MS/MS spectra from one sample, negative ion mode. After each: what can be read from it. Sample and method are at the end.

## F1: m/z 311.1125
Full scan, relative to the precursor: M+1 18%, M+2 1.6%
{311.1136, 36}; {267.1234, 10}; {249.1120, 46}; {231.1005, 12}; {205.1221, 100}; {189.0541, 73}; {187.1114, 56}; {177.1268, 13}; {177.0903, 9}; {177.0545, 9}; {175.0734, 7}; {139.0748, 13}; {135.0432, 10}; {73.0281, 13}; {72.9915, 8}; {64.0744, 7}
Ion C15H19O7-, likely [M-H]- of C15H20O7; structure open. RT = 2.8 min Energy setting: 30.
Fragment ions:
- 72.9915 C2HO3-
- 73.0281 C3H5O2-
- 135.0432 C8H7O2-
- 139.0748 C8H11O2-
- 175.0734 C11H11O2-
- 177.0545 C10H9O3-
- 177.0903 C11H13O2-
- 177.1268 C12H17O-
- 187.1114 C13H15O-
- 189.0541 C11H9O3-
- 205.1221 C13H17O2-
- 231.1005 C14H15O3-
- 249.1120 C14H17O4-
- 267.1234 C14H19O5-
- 311.1136 C15H19O7- precursor

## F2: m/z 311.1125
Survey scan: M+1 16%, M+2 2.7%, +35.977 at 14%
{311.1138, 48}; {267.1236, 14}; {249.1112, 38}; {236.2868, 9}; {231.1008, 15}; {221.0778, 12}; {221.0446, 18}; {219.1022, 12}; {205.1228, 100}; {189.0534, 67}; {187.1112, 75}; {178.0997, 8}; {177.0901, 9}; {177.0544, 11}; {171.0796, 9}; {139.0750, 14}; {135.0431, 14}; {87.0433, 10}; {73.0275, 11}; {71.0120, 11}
Ion C15H19O7-, likely [M-H]- of C15H20O7; structure open. RT = 2.7 min Energy setting: 30.
Fragment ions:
- 71.0120 C3H3O2-
- 73.0275 C3H5O2-
- 87.0433 C4H7O2-
- 135.0431 C8H7O2-
- 139.0750 C8H11O2-
- 171.0796 C12H11O-
- 177.0544 C10H9O3-
- 177.0901 C11H13O2-
- 187.1112 C13H15O-
- 189.0534 C11H9O3-
- 205.1228 C13H17O2-
- 219.1022 C13H15O3-
- 221.0446 C11H9O5-
- 221.0778 C12H13O4-
- 231.1008 C14H15O3-
- 249.1112 C14H17O4-
- 267.1236 C14H19O5-
- 311.1138 C15H19O7- precursor

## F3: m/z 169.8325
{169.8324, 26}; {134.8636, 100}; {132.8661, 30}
Reads as inorganic or metal-containing ion. This scan alone may not settle the call. RT = 2.6 min Energy setting: 30.

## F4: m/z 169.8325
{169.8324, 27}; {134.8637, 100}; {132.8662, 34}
Reads as inorganic or metal-containing ion. This scan alone may not settle the call. RT = 2.5 min Energy setting: 30.

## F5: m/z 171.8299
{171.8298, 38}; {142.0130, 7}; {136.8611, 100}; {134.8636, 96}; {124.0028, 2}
Reads as inorganic or metal-containing ion. This scan alone may not settle the call. RT = 2.7 min Energy setting: 30.

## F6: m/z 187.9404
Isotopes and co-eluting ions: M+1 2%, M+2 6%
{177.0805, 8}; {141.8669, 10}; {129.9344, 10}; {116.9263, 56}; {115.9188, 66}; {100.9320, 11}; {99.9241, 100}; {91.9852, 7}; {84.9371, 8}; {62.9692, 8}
Reads as inorganic or metal-containing ion. RT = 2.6 min Energy setting: 30.

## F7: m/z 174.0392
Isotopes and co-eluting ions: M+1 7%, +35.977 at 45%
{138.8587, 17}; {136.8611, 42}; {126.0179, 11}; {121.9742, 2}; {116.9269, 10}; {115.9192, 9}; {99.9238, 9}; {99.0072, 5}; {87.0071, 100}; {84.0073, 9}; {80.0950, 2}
Fragments with one fitting formula: 87.0071 C3H3O3-, 84.0073 C3H2NO2-. No formula scored well. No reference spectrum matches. RT = 2.6 min Energy setting: 30.

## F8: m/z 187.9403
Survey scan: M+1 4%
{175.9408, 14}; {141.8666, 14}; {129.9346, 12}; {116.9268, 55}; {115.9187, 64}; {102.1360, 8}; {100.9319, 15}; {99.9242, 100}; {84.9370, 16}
Reads as inorganic or metal-containing ion. RT = 2.4 min Energy setting: 30.

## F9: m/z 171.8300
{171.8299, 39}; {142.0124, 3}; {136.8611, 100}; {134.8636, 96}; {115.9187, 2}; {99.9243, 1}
Reads as inorganic or metal-containing ion. This scan alone may not settle the call. RT = 2.7 min Energy setting: 30.

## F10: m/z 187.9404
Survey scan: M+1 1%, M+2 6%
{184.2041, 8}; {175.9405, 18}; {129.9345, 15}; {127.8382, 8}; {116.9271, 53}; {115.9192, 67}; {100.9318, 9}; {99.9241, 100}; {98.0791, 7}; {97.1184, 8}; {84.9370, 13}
Reads as inorganic or metal-containing ion. RT = 2.6 min Energy setting: 30.

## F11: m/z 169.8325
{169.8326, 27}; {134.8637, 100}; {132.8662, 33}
Reads as inorganic or metal-containing ion. This scan alone may not settle the call. RT = 2.6 min Energy setting: 30.

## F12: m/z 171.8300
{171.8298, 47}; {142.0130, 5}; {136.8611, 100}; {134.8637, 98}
Reads as inorganic or metal-containing ion. This scan alone may not settle the call. RT = 2.8 min Energy setting: 30.

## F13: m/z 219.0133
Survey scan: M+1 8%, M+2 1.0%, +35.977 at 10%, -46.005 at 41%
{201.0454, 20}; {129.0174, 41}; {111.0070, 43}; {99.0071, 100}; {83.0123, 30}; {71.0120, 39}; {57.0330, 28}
Ion formula probably C7H7O8-. RT = 2.5 min Energy setting: 30.
Fragment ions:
- 57.0330 C3H5O-
- 71.0120 C3H3O2-
- 83.0123 C4H3O2-
- 99.0071 C4H3O3-
- 111.0070 C5H3O3-
- 129.0174 C5H5O4-

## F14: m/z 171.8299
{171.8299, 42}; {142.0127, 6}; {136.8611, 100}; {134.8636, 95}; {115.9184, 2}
Reads as inorganic or metal-containing ion. This scan alone may not settle the call. RT = 2.6 min Energy setting: 30.

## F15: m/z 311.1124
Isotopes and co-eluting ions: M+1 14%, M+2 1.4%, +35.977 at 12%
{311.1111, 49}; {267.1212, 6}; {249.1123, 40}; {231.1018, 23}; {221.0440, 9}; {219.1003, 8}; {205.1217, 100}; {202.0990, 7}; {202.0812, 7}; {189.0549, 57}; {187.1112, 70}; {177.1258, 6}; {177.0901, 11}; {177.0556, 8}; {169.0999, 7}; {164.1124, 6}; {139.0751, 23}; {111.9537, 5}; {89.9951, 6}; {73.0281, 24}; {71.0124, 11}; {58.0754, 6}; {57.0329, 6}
Ion C15H19O7-, likely [M-H]- of C15H20O7; structure open. RT = 2.7 min Energy setting: 30.
Fragment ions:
- 57.0329 C3H5O-
- 71.0124 C3H3O2-
- 73.0281 C3H5O2-
- 139.0751 C8H11O2-
- 169.0999 C13H13-
- 177.0556 C10H9O3-
- 177.0901 C11H13O2-
- 177.1258 C12H17O-
- 187.1112 C13H15O-
- 189.0549 C11H9O3-
- 205.1217 C13H17O2-
- 219.1003 C13H15O3-
- 221.0440 C11H9O5-
- 231.1018 C14H15O3-
- 249.1123 C14H17O4-
- 267.1212 C14H19O5-
- 311.1111 C15H19O7- precursor

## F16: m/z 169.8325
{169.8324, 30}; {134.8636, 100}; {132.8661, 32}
Reads as inorganic or metal-containing ion. This scan alone may not settle the call. RT = 2.7 min Energy setting: 30.

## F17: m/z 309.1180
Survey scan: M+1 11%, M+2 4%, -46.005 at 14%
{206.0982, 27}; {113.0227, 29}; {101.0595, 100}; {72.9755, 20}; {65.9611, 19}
Tentative formulas, best first: C13H25O4S2- (100% of fragment height). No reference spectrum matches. RT = 2.5 min Energy setting: 30.

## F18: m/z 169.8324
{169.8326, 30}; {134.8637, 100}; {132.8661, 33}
Reads as inorganic or metal-containing ion. This scan alone may not settle the call. RT = 2.5 min Energy setting: 30.

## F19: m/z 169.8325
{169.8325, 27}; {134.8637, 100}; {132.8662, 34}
Reads as inorganic or metal-containing ion. This scan alone may not settle the call. RT = 2.7 min Energy setting: 30.

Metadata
Organism: Homo sapiens
Acquired on: Thermo Q Exactive Plus Orbitrap
Sample metadata: method: HILIC, negative mode; time: time point 5; material: jejunum lumen supernatant; factor: Time point 5
Project: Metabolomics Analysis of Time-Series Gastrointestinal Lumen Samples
